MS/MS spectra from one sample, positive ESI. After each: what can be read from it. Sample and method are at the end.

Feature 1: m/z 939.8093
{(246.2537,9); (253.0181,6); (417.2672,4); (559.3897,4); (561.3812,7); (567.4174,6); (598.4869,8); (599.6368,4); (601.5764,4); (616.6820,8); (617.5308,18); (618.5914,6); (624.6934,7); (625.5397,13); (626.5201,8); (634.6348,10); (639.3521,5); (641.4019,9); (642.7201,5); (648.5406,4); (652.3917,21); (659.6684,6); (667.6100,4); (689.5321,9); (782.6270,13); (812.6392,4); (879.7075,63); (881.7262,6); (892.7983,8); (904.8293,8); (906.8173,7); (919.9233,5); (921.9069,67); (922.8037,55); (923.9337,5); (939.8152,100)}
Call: Best ion formula, uncertain: C59H107N2O6+. This ion alone may not settle the call. Retention 1646 s.

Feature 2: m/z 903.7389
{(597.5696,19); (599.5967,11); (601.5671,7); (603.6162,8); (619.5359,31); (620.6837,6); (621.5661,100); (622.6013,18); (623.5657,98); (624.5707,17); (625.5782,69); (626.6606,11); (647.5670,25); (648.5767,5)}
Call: Best ion formula, uncertain: C57H100NaO6+. A better scan would help confirm this. Retention 1647 s.

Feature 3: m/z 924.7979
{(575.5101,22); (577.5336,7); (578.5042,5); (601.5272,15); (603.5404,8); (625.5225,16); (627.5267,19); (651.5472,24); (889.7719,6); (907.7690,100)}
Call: Composition C59H106NO6+; not identified further. A better scan would help confirm this. Retention 1649 s.

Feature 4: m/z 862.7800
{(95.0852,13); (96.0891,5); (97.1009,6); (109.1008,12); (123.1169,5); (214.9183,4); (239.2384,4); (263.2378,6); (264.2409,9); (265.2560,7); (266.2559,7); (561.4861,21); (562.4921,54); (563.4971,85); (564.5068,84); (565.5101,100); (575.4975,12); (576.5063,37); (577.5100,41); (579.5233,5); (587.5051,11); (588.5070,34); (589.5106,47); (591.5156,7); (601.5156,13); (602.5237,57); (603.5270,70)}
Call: Low-mass fragments fit 109.1008 C8H13+, 97.1009 C7H13+, 95.0852 C7H11+. Retention 1650 s.

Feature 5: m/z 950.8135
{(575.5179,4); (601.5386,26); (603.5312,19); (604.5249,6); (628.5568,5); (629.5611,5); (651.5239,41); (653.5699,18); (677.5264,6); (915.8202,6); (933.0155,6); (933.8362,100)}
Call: Best ion formula, uncertain: C61H108NO6+. Retention 1651 s.

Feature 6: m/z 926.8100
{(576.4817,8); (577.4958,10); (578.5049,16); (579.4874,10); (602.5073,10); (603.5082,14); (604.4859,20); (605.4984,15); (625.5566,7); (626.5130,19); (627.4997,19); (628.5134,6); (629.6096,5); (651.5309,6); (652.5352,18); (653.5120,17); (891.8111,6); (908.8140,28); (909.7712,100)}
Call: Best ion formula, uncertain: C59H106NO6+. The selected precursor is its M+2 isotope peak. Retention 1652 s.

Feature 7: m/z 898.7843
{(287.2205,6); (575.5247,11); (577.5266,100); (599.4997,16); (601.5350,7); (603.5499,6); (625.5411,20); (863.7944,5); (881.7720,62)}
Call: Best ion formula, uncertain: C57H104NO6+. Retention 1653 s.

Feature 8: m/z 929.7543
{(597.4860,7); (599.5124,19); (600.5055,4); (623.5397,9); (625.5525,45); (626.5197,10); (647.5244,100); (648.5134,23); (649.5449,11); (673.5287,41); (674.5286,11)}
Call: Best ion formula, uncertain: C59H102NaO6+. Retention 1654 s.
Annotated peaks: 647.5244 C40H71O6+ | 625.5525 C40H74NaO3+ | 623.5397 C42H71O3+

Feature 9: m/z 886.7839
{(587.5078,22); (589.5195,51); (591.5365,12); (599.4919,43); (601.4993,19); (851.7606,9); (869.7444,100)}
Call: Best ion formula, uncertain: C56H104NO6+. A better scan would help confirm this. Retention 1656 s.

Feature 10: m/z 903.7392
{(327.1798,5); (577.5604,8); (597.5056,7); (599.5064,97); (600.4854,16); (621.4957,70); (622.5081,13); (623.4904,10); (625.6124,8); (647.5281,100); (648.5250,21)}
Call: Composition C57H100NaO6+; not identified further. A better scan would help confirm this. Retention 1656 s.

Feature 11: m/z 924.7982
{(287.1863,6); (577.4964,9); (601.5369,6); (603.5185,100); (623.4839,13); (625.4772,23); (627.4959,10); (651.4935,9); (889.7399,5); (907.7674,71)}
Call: Composition C59H106NO6+; not identified further. A better scan would help confirm this. Retention 1657 s.

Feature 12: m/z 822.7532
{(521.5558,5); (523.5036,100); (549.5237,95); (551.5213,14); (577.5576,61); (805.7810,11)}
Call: Best ion formula, uncertain: C51H100NO6+. A better scan would help confirm this. Retention 1659 s.

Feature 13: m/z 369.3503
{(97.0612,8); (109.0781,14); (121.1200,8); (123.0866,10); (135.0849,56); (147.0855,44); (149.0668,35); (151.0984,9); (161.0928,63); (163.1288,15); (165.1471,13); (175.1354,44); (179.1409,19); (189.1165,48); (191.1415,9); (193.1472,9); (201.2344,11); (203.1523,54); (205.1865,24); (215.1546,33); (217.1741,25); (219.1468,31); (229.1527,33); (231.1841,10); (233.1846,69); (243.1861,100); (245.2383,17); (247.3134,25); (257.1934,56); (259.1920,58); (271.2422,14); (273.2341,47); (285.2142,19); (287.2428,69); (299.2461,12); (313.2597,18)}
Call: Composition C27H45+; not identified further. A better scan would help confirm this. Much of the strong signal is not assigned to this ion. Retention 1659 s.

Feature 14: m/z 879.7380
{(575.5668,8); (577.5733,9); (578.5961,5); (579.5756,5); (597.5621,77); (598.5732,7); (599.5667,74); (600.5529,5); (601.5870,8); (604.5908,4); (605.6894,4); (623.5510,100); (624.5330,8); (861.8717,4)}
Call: Composition C55H100NaO6+; not identified further. A better scan would help confirm this. Retention 1662 s.

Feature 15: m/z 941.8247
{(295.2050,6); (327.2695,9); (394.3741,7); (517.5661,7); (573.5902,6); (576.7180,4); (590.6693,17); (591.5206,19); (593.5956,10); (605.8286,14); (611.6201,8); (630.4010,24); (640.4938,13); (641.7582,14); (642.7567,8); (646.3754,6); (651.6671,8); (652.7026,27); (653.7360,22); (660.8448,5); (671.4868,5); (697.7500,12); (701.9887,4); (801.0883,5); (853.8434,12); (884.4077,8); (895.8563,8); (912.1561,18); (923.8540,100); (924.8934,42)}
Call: Best ion formula, uncertain: C59H109N2O6+. This ion alone may not settle the call. Retention 1662 s.

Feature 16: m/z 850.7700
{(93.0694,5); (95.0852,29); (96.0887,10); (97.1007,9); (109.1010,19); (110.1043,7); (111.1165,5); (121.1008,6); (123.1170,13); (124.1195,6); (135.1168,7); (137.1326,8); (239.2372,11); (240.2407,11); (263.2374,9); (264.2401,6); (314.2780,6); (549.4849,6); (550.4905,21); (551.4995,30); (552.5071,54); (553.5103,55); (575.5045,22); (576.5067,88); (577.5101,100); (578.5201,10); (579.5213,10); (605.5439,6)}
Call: Low-mass fragments fit 137.1326 C10H17+, 135.1168 C10H15+, 123.1170 C9H15+, 121.1008 C9H13+, 111.1165 C8H15+, 109.1010 C8H13+, 97.1007 C7H13+, 95.0852 C7H11+, 93.0694 C7H9+. Retention 1664 s.

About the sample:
Species: Homo sapiens
Acquired on: LTQ Velos ETD
Sample: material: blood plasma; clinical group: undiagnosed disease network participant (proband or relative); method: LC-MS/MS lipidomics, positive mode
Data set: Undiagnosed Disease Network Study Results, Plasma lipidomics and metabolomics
